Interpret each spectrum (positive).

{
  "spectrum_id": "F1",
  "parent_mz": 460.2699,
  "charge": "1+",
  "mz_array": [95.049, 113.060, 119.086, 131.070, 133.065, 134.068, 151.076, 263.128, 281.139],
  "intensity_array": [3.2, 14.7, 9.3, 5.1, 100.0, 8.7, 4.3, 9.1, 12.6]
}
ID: Ion formula probably C26H38NO6+. (p = 0.84). Elutes at 4.9 min.
Fragment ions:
281.139 = C15H21O5+ (C11H17NO lost)
263.128 = C15H19O4+ (C11H19NO2 lost)
151.076 = C9H11O2+
133.065 = C9H9O+
131.070 = C6H11O3+
119.086 = C9H11+
113.060 = C6H9O2+

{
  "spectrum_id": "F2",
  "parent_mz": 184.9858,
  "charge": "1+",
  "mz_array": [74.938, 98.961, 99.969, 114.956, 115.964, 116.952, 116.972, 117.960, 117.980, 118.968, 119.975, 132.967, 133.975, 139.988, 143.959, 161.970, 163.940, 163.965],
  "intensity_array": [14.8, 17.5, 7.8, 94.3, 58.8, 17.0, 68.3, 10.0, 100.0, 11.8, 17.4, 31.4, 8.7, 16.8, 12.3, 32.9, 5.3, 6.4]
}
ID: Reads as inorganic or metal-containing ion. (p = 0.80). Elutes at 4.9 min.

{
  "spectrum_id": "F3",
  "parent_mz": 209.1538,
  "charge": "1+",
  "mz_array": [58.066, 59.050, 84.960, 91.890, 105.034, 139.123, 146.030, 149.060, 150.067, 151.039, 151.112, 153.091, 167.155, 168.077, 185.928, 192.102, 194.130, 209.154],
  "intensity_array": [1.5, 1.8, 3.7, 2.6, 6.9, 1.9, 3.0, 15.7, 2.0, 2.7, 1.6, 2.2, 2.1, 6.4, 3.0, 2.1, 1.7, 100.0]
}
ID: Ion formula C13H21O2+; adduct and structure open. A better scan would help confirm this. Elutes at 4.8 min.

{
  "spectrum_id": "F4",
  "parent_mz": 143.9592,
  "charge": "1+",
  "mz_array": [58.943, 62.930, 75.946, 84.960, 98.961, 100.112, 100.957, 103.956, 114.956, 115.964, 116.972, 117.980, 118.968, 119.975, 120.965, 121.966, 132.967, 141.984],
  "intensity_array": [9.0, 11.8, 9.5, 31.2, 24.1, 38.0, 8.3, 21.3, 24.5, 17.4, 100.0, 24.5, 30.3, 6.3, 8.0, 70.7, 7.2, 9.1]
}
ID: Reads as inorganic or metal-containing ion. (p = 0.80). Elutes at 4.8 min.

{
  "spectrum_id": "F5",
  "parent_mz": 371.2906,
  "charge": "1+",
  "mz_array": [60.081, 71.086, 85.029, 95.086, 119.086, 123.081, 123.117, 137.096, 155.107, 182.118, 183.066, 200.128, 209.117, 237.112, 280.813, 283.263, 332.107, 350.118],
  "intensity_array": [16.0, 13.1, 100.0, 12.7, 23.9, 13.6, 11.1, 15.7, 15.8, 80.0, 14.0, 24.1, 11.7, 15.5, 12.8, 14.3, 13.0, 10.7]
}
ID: Tentatively the lipid CAR 13:2 (C20H35NO4, [M+NH4]+). (p = 0.52). Elutes at 4.7 min.
Fragment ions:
283.263 = C18H35O2+ (C2H4N2O2 lost)
200.128 = C10H18NO3+ (C10H21NO lost)
183.066 = C9H11O4+ (C11H28N2 lost)
182.118 = C10H16NO2+ (C10H23NO2 lost)
155.107 = C9H15O2+
137.096 = C9H13O+
123.117 = C9H15+
123.081 = C8H11O+
119.086 = C9H11+
95.086 = C7H11+
85.029 = C4H5O2+
71.086 = C5H11+
60.081 = C3H10N+

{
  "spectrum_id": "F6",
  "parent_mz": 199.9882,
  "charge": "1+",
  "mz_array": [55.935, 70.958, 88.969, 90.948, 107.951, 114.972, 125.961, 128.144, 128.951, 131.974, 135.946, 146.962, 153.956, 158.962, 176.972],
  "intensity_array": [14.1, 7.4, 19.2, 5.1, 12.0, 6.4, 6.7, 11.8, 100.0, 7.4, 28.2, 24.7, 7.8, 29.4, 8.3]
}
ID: Reads as inorganic or metal-containing ion. (p = 0.80). Elutes at 4.9 min.

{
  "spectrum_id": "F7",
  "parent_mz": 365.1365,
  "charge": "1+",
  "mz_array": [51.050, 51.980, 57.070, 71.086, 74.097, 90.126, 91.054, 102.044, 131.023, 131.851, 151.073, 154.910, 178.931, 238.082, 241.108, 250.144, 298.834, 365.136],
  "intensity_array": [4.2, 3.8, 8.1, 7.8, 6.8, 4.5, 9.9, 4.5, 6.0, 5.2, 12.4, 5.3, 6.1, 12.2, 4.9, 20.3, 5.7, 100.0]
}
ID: Ion formula probably C20H22NaO5+. A better scan would help confirm this. Elutes at 4.9 min.

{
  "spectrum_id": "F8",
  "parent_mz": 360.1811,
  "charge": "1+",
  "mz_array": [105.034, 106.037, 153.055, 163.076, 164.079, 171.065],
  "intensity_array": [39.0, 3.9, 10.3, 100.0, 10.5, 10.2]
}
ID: Tentatively Di(propylene glycol) dibenzoate, CC(COCC(C)OC(=O)c1ccccc1)OC(=O)c1ccccc1 (C20H22O5, [M+NH4]+). (p = 0.62). Elutes at 4.8 min.
Ranked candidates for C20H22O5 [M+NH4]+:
Di(propylene glycol) dibenzoate, CC(COCC(C)OC(=O)c1ccccc1)OC(=O)c1ccccc1: 0.62
2-(2-benzoyloxypropoxy)propyl benzoate, CC(COC(=O)c1ccccc1)OCC(C)OC(=O)c1ccccc1: 0.14
2-(1-benzoyloxypropan-2-yloxy)propyl benzoate, CC(COC(=O)c1ccccc1)OC(C)COC(=O)c1ccccc1: 0.06
3-(3-benzoyloxypropoxy)propyl benzoate, O=C(OCCCOCCCOC(=O)c1ccccc1)c1ccccc1: 0.04
something else: 0.14
Fragment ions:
171.065 = C8H11O4+ (C12H15NO lost)
163.076 = C10H11O2+ (C10H15NO3 lost)
153.055 = C8H9O3+
105.034 = C7H5O+

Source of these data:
Organism: Mus musculus
MS platform: Q Exactive
Preparation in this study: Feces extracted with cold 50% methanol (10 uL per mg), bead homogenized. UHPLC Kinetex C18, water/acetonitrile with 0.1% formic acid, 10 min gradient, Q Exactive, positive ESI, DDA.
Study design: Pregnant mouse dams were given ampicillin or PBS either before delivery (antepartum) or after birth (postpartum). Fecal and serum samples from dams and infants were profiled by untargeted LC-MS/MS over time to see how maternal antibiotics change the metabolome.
Method: C18 positive mode DDA Q Exactive
Study: Maternal Infant Mouse Antibiotics
